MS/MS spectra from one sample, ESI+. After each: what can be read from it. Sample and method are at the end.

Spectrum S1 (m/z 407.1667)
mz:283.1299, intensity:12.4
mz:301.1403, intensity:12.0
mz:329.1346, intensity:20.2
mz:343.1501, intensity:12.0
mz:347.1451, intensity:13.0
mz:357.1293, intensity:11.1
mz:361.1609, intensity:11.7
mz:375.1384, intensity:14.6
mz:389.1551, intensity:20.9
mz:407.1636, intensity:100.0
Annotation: Likely formula C21H26O8 ([M+H]+, ion C21H27O8+). (p = 0.81). Retention 347 s.
Fragment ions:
- m/z 283.1299 C18H19O3+
- m/z 301.1403 C18H21O4+
- m/z 329.1346 C19H21O5+
- m/z 343.1501 C20H23O5+
- m/z 347.1451 C19H23O6+
- m/z 357.1293 C20H21O6+
- m/z 361.1609 C20H25O6+
- m/z 389.1551 C21H25O7+
- m/z 407.1636 C21H27O8+ precursor

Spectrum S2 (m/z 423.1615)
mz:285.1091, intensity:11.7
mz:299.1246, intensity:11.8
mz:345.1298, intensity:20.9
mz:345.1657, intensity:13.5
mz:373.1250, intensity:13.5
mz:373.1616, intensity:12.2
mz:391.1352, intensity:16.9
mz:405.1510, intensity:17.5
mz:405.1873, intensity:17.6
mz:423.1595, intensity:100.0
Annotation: Likely formula C21H26O9 ([M+H]+, ion C21H27O9+). (p = 0.87). Retention 348 s.
Fragment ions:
- m/z 285.1091 C17H17O4+
- m/z 299.1246 C18H19O4+
- m/z 345.1298 C19H21O6+
- m/z 345.1657 C20H25O5+
- m/z 373.1250 C20H21O7+
- m/z 391.1352 C20H23O8+
- m/z 405.1510 C21H25O8+
- m/z 423.1595 C21H27O9+ precursor

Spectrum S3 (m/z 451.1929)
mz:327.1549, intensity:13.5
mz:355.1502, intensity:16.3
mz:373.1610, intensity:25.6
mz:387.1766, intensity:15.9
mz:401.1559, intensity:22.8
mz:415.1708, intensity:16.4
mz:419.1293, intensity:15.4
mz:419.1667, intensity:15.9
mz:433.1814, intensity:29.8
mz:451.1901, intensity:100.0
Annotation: Likely formula C23H30O9 ([M+H]+, ion C23H31O9+). (p = 0.88). Retention 352 s.
Fragment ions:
- m/z 327.1549 C20H23O4+
- m/z 355.1502 C21H23O5+
- m/z 373.1610 C21H25O6+
- m/z 387.1766 C22H27O6+
- m/z 401.1559 C22H25O7+
- m/z 415.1708 C23H27O7+
- m/z 419.1667 C22H27O8+
- m/z 433.1814 C23H29O8+
- m/z 451.1901 C23H31O9+ precursor

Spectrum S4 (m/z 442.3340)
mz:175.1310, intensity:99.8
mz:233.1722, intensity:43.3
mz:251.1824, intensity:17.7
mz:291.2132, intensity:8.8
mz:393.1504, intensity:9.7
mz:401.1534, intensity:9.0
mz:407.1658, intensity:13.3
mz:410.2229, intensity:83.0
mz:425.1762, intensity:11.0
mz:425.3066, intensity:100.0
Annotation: Likely formula C21H44O8 ([M+NH4]+, ion C21H48NO8+). (p = 0.89). Retention 360 s.
Fragment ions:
- m/z 175.1310 C9H19O3+
- m/z 233.1722 C12H25O4+
- m/z 251.1824 C12H27O5+
- m/z 425.3066 C21H45O8+

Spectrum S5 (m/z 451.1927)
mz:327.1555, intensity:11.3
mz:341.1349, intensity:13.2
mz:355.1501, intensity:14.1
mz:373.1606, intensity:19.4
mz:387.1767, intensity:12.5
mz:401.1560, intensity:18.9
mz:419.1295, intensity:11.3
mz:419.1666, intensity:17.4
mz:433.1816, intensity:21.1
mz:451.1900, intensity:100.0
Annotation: Likely formula C23H30O9 ([M+H]+, ion C23H31O9+). (p = 0.88). Retention 368 s.
Fragment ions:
- m/z 327.1555 C20H23O4+
- m/z 341.1349 C20H21O5+
- m/z 355.1501 C21H23O5+
- m/z 373.1606 C21H25O6+
- m/z 387.1767 C22H27O6+
- m/z 401.1560 C22H25O7+
- m/z 419.1666 C22H27O8+
- m/z 433.1816 C23H29O8+
- m/z 451.1900 C23H31O9+ precursor

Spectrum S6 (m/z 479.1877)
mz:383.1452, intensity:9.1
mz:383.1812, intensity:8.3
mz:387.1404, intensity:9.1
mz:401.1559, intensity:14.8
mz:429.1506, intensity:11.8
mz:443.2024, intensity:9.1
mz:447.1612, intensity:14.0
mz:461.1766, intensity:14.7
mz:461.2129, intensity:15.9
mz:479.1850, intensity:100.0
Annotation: Likely formula C24H30O10 ([M+H]+, ion C24H31O10+). (p = 0.71). Retention 370 s.
Fragment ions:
- m/z 383.1452 C22H23O6+
- m/z 383.1812 C23H27O5+
- m/z 387.1404 C21H23O7+
- m/z 401.1559 C22H25O7+
- m/z 429.1506 C23H25O8+
- m/z 447.1612 C23H27O9+
- m/z 461.1766 C24H29O9+
- m/z 479.1850 C24H31O10+ precursor

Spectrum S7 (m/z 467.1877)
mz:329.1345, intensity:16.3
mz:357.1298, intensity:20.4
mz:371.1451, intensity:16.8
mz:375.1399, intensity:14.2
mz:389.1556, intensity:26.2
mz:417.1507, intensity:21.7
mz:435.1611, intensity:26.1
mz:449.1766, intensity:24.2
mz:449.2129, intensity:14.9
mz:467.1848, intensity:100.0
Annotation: Likely formula C23H30O10 ([M+H]+, ion C23H31O10+). (p = 0.86). Retention 372 s.
Fragment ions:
- m/z 329.1345 C19H21O5+
- m/z 357.1298 C20H21O6+
- m/z 371.1451 C21H23O6+
- m/z 375.1399 C20H23O7+
- m/z 389.1556 C21H25O7+
- m/z 417.1507 C22H25O8+
- m/z 435.1611 C22H27O9+
- m/z 449.1766 C23H29O9+
- m/z 467.1848 C23H31O10+ precursor

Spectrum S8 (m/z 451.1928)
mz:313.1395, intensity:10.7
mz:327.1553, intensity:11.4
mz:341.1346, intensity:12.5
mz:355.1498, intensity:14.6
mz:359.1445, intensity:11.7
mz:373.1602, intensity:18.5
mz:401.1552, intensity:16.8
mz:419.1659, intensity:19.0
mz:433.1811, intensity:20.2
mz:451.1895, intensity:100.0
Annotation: Likely formula C23H30O9 ([M+H]+, ion C23H31O9+). (p = 0.87). Retention 387 s.
Fragment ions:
- m/z 313.1395 C19H21O4+
- m/z 327.1553 C20H23O4+
- m/z 341.1346 C20H21O5+
- m/z 355.1498 C21H23O5+
- m/z 359.1445 C20H23O6+
- m/z 373.1602 C21H25O6+
- m/z 401.1552 C22H25O7+
- m/z 419.1659 C22H27O8+
- m/z 433.1811 C23H29O8+
- m/z 451.1895 C23H31O9+ precursor

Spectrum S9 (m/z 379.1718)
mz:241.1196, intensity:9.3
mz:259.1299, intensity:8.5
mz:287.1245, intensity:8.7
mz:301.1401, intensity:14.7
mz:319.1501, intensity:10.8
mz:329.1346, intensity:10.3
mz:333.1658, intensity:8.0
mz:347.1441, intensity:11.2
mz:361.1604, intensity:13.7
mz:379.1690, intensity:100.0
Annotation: Likely formula C20H26O7 ([M+H]+, ion C20H27O7+). (p = 0.87). Retention 392 s.
Fragment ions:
- m/z 241.1196 C16H17O2+
- m/z 259.1299 C16H19O3+
- m/z 287.1245 C17H19O4+
- m/z 301.1401 C18H21O4+
- m/z 319.1501 C18H23O5+
- m/z 329.1346 C19H21O5+
- m/z 333.1658 C19H25O5+
- m/z 361.1604 C20H25O6+
- m/z 379.1690 C20H27O7+ precursor

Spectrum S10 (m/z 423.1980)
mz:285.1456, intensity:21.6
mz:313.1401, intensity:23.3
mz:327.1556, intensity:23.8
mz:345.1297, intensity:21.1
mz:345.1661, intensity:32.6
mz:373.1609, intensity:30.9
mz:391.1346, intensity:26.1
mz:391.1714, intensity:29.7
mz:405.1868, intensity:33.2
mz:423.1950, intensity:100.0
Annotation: Best ion formula, uncertain: C22H31O8+. (p = 0.86). Retention 399 s.
Fragment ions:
- m/z 285.1456 C18H21O3+
- m/z 313.1401 C19H21O4+
- m/z 327.1556 C20H23O4+
- m/z 345.1297 C19H21O6+
- m/z 345.1661 C20H25O5+
- m/z 373.1609 C21H25O6+
- m/z 391.1714 C21H27O7+
- m/z 405.1868 C22H29O7+
- m/z 423.1950 C22H31O8+ precursor

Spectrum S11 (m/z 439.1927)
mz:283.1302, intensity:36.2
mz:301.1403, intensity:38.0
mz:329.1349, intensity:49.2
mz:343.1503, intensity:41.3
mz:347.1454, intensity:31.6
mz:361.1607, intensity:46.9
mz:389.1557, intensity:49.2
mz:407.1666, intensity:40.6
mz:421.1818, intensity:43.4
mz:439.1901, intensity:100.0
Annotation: Likely formula C22H30O9 ([M+H]+, ion C22H31O9+). (p = 0.85). Retention 399 s.
Fragment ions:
- m/z 301.1403 C18H21O4+
- m/z 329.1349 C19H21O5+
- m/z 343.1503 C20H23O5+
- m/z 347.1454 C19H23O6+
- m/z 361.1607 C20H25O6+
- m/z 389.1557 C21H25O7+
- m/z 407.1666 C21H27O8+
- m/z 421.1818 C22H29O8+
- m/z 439.1901 C22H31O9+ precursor

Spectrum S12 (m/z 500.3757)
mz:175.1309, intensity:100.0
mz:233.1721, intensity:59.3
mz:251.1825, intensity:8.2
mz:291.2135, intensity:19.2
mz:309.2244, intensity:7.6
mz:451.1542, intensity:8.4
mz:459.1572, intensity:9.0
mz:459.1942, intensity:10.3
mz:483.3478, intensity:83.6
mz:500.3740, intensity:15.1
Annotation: Likely PPG (8), CC(O)COC(C)COC(C)COC(C)COC(C)COC(C)COC(C)COC(C)CO or a close isomer (C24H50O9, [M+NH4]+). (p = 0.70). Retention 407 s.
Fragment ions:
- m/z 175.1309 C9H19O3+
- m/z 233.1721 C12H25O4+
- m/z 251.1825 C12H27O5+
- m/z 309.2244 C15H33O6+
- m/z 483.3478 C24H51O9+
- m/z 500.3740 C24H54NO9+ precursor
Chance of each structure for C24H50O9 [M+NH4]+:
- PPG (8), CC(O)COC(C)COC(C)COC(C)COC(C)COC(C)COC(C)COC(C)CO (0.14)
- OCCCOCCCOCCCOCCCOCCCOCCCOCCCOCCCO (0.04)
- none of these (0.82)

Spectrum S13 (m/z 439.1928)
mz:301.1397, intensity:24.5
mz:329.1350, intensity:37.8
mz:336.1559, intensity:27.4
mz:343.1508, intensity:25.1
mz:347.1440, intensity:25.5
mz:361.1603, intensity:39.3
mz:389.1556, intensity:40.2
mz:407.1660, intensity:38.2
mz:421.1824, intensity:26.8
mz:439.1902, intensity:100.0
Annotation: Likely formula C22H30O9 ([M+H]+, ion C22H31O9+). (p = 0.83). Retention 417 s.
Fragment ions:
- m/z 301.1397 C18H21O4+
- m/z 329.1350 C19H21O5+
- m/z 343.1508 C20H23O5+
- m/z 361.1603 C20H25O6+
- m/z 389.1556 C21H25O7+
- m/z 407.1660 C21H27O8+
- m/z 421.1824 C22H29O8+
- m/z 439.1902 C22H31O9+ precursor

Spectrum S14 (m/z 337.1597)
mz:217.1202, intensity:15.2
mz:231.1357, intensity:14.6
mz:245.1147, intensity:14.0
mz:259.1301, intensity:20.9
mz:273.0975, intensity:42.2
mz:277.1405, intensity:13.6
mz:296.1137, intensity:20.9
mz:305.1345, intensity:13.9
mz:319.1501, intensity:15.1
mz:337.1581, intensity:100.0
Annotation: Unassigned. Retention 420 s.

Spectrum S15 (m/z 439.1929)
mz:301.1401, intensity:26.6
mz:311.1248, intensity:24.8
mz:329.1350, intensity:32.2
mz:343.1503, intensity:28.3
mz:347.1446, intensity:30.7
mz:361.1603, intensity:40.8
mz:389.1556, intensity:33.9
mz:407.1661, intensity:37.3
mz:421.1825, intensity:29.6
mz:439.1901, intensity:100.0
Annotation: Likely formula C22H30O9 ([M+H]+, ion C22H31O9+). (p = 0.84). Retention 424 s.
Fragment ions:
- m/z 301.1401 C18H21O4+
- m/z 311.1248 C19H19O4+
- m/z 329.1350 C19H21O5+
- m/z 343.1503 C20H23O5+
- m/z 347.1446 C19H23O6+
- m/z 361.1603 C20H25O6+
- m/z 389.1556 C21H25O7+
- m/z 407.1661 C21H27O8+
- m/z 439.1901 C22H31O9+ precursor

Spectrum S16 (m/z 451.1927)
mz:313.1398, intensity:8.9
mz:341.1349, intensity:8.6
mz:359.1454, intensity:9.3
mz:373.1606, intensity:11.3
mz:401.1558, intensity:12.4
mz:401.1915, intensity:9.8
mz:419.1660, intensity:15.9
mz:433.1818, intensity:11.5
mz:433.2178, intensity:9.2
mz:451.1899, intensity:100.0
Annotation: Likely formula C23H30O9 ([M+H]+, ion C23H31O9+). (p = 0.83). Retention 431 s.
Fragment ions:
- m/z 313.1398 C19H21O4+
- m/z 341.1349 C20H21O5+
- m/z 359.1454 C20H23O6+
- m/z 373.1606 C21H25O6+
- m/z 401.1558 C22H25O7+
- m/z 419.1660 C22H27O8+
- m/z 433.1818 C23H29O8+
- m/z 451.1899 C23H31O9+ precursor

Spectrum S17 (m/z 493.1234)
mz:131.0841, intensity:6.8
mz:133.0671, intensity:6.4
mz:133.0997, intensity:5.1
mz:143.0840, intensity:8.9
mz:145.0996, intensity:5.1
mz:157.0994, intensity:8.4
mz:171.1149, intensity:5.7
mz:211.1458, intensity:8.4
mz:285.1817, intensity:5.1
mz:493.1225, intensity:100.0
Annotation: Low-mass fragments fit 171.1149 C13H15+, 157.0994 C12H13+, 145.0996 C11H13+, 143.0840 C11H11+, 133.0997 C10H13+, 131.0841 C10H11+. Formula candidates: C30H21O7+, score 0.42; C22H25N2O9S+, score 0.39. Retention 439 s.

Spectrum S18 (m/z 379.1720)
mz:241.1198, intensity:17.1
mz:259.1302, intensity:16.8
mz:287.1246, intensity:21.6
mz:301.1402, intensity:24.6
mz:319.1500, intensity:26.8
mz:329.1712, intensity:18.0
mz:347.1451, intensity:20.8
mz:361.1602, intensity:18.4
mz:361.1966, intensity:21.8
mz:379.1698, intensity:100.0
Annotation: Likely formula C20H26O7 ([M+H]+, ion C20H27O7+). (p = 0.87). Retention 444 s.
Fragment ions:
- m/z 241.1198 C16H17O2+
- m/z 259.1302 C16H19O3+
- m/z 287.1246 C17H19O4+
- m/z 301.1402 C18H21O4+
- m/z 319.1500 C18H23O5+
- m/z 347.1451 C19H23O6+
- m/z 361.1602 C20H25O6+
- m/z 379.1698 C20H27O7+ precursor

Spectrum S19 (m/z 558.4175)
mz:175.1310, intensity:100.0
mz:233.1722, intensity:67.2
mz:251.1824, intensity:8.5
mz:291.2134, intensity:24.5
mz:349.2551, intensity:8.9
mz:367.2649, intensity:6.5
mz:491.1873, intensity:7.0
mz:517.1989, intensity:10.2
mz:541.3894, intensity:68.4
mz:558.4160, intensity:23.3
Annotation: Tentatively PPG (9), CC(O)COC(C)COC(C)COC(C)COC(C)COC(C)COC(C)COC(C)COC(C)CO or a related isomer (C27H56O10, [M+NH4]+). (p = 0.54). Retention 446 s.
Fragment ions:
- m/z 175.1310 C9H19O3+
- m/z 233.1722 C12H25O4+
- m/z 251.1824 C12H27O5+
- m/z 291.2134 C15H31O5+
- m/z 367.2649 C18H39O7+
- m/z 541.3894 C27H57O10+
- m/z 558.4160 C27H60NO10+ precursor
Chance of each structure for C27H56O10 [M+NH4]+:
- PPG (9), CC(O)COC(C)COC(C)COC(C)COC(C)COC(C)COC(C)COC(C)COC(C)CO (0.18)
- none of these (0.82)

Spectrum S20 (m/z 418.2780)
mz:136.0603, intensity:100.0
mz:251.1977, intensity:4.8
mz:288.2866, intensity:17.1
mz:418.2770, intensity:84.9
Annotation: Best ion formula, uncertain: C22H36N5O3+. (p = 0.64). Retention 462 s.
Fragment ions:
- m/z 136.0603 C5H6N5+
- m/z 251.1977 C16H27O2+
- m/z 418.2770 C22H36N5O3+ precursor
Chance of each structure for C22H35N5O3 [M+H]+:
- CCCCCCCCCCCC(=O)Nc1ncnc2c1ncn2C1CCC(CO)O1 (0.18)
- COC(=O)CCCCCCCCCCCCCCC(=O)Nc1ncnc2nc[nH]c12 (in silico) (0.07)
- O=C(O)CCCCCCCCCCCCCCCC(=O)Nc1ncnc2nc[nH]c12 (in silico) (0.04)
- none of these (0.71)

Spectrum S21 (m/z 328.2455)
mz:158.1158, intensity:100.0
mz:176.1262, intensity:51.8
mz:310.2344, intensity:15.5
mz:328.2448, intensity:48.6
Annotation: Likely CC(C)CC1NC(=O)CCCCCCCC(C)OC(=O)CC1O or a close isomer (C18H33NO4, [M+H]+). (p = 0.72). Retention 464 s.
Fragment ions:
- m/z 158.1158 C8H16NO2+
- m/z 176.1262 C8H18NO3+
- m/z 310.2344 C18H32NO3+
- m/z 328.2448 C18H34NO4+ precursor
Chance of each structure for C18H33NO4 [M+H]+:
- CC(C)CC1NC(=O)CCCCCCCC(C)OC(=O)CC1O (0.14)
- none of these (0.86)

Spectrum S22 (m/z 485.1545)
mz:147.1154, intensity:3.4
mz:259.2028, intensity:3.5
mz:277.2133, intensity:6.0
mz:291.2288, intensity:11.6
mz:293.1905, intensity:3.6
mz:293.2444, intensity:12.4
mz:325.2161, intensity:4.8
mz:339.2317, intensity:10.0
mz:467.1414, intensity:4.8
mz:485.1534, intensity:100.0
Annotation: Low-mass fragments fit 147.1154 C11H15+. Retention 466 s.

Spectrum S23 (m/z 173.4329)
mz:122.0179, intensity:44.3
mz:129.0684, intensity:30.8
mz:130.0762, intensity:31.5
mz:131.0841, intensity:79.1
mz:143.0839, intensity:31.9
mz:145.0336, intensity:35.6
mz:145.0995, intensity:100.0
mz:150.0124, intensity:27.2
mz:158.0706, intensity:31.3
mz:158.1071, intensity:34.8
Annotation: Not annotated. Retention 467 s.

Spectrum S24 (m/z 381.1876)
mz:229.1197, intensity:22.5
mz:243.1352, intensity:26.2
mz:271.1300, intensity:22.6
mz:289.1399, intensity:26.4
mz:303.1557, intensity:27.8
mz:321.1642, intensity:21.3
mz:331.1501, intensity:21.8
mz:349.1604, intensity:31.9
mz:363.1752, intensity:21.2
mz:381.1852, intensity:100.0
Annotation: Likely formula C20H28O7 ([M+H]+, ion C20H29O7+). (p = 0.88). Retention 476 s.
Fragment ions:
- m/z 229.1197 C15H17O2+
- m/z 243.1352 C16H19O2+
- m/z 271.1300 C17H19O3+
- m/z 289.1399 C17H21O4+
- m/z 303.1557 C18H23O4+
- m/z 331.1501 C19H23O5+
- m/z 349.1604 C19H25O6+
- m/z 381.1852 C20H29O7+ precursor

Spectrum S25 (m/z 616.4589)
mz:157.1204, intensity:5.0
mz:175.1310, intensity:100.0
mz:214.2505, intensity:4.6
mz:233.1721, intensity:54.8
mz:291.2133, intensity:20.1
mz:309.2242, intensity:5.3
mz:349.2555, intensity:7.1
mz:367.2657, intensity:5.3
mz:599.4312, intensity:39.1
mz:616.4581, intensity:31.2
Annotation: Likely PPG (10), CC(O)COC(C)COC(C)COC(C)COC(C)COC(C)COC(C)COC(C)COC(C)COC(C)CO or a close isomer (C30H62O11, [M+NH4]+). (p = 0.71). Retention 481 s.
Fragment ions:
- m/z 157.1204 C9H17O2+
- m/z 175.1310 C9H19O3+
- m/z 214.2505 C14H32N+
- m/z 233.1721 C12H25O4+
- m/z 291.2133 C15H31O5+
- m/z 309.2242 C15H33O6+
- m/z 367.2657 C18H39O7+
- m/z 599.4312 C30H63O11+
- m/z 616.4581 C30H66NO11+ precursor
Chance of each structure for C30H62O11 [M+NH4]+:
- PPG (10), CC(O)COC(C)COC(C)COC(C)COC(C)COC(C)COC(C)COC(C)COC(C)COC(C)CO (0.27)
- none of these (0.73)

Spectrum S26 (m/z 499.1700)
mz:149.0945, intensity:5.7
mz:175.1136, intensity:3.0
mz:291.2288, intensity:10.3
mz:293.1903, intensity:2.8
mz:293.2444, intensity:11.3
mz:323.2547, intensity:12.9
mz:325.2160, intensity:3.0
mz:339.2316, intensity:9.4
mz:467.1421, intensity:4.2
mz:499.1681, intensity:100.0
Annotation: Mass differences fit CH4O to 467.1421. Low-mass fragments fit 149.0945 C10H13O+. Retention 495 s.

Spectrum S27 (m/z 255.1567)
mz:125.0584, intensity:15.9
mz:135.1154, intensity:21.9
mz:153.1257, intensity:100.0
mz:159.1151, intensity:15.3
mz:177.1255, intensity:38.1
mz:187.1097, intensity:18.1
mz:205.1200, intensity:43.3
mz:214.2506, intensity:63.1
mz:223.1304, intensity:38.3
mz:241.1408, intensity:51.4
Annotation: Likely formula C14H22O4 ([M+H]+, ion C14H23O4+). (p = 0.85). Retention 502 s.
Fragment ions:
- m/z 125.0584 C7H9O2+
- m/z 135.1154 C10H15+
- m/z 153.1257 C10H17O+
- m/z 159.1151 C12H15+
- m/z 177.1255 C12H17O+
- m/z 187.1097 C13H15O+
- m/z 205.1200 C13H17O2+
- m/z 223.1304 C13H19O3+
- m/z 241.1408 C13H21O4+

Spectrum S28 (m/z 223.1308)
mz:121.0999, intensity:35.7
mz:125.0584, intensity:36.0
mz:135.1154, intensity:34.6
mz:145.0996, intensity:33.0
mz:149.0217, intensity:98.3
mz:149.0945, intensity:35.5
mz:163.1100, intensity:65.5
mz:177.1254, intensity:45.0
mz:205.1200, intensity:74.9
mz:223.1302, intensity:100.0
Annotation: Likely formula C13H18O3 ([M+H]+, ion C13H19O3+). (p = 0.71). Retention 503 s.
Fragment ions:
- m/z 121.0999 C9H13+
- m/z 125.0584 C7H9O2+
- m/z 135.1154 C10H15+
- m/z 145.0996 C11H13+
- m/z 149.0945 C10H13O+
- m/z 163.1100 C11H15O+
- m/z 177.1254 C12H17O+
- m/z 205.1200 C13H17O2+
- m/z 223.1302 C13H19O3+ precursor

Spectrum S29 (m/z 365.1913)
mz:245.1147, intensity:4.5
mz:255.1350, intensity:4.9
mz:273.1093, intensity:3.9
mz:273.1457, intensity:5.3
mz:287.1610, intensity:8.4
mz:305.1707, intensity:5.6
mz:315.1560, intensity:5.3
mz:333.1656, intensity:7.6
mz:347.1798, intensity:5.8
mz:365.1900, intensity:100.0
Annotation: Best ion formula, uncertain: C20H29O6+. This scan alone may not settle the call. (p = 0.71). Retention 503 s.
Fragment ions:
- m/z 245.1147 C15H17O3+
- m/z 255.1350 C17H19O2+
- m/z 273.1457 C17H21O3+
- m/z 287.1610 C18H23O3+
- m/z 305.1707 C18H25O4+
- m/z 315.1560 C19H23O4+
- m/z 333.1656 C19H25O5+
- m/z 365.1900 C20H29O6+ precursor

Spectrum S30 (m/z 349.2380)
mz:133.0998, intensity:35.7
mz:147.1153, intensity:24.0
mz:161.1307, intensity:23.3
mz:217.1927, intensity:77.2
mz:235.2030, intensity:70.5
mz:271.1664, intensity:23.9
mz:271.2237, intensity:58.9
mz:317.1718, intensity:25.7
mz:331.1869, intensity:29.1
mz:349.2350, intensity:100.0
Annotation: Low-mass fragments fit 161.1307 C12H17+, 147.1153 C11H15+, 133.0998 C10H13+. Retention 520 s.

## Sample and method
Listed for the study as a whole: Synechococcus, environmental samples
Mass spectrometer: Orbitrap Fusion
Study design: Interlaboratory comparison of LC-MS analysis of marine dissolved organic matter and algal extracts. Samples include an algal extract, a marine DOM sample and dilutions of the algal extract in the marine DOM matrix, measured in positive mode.
Preparation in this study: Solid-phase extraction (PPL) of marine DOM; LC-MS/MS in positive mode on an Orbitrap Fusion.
Method: positive mode MS2, Orbitrap Fusion
Material: algal extract diluted in marine DOM
Study: DOM Interlab-LCMS 2021 - lab20
Tags: DOM, Inter-Lab study
Accession: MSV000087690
